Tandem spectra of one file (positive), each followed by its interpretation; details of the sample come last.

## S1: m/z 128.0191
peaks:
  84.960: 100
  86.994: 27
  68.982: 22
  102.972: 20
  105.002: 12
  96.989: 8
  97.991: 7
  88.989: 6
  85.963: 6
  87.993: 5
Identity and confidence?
Likely inorganic or metal-containing ion. Estimated probability 0.80. Eluted at 12 s.

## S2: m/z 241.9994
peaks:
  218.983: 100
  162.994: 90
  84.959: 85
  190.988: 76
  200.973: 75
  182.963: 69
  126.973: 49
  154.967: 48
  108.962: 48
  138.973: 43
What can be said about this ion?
Likely inorganic or metal-containing ion. Estimated probability 0.80. Eluted at 13 s.

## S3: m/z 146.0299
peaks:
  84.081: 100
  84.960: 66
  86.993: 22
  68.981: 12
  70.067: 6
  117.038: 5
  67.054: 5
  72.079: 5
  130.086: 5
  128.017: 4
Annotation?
Formula: undetermined. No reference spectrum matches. Eluted at 13 s.

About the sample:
Organism: Acinonyx jubatus
Instrument: maXis
Study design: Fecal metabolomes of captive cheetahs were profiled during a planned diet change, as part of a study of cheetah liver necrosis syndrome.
Method: C18 UHPLC, maXis Q-TOF, positive mode
Treatment: beef-only diet
Extract: 50% methanol
Material: feces
Project: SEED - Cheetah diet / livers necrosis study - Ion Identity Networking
Tags: cheetah, liver, diet, food, fecal
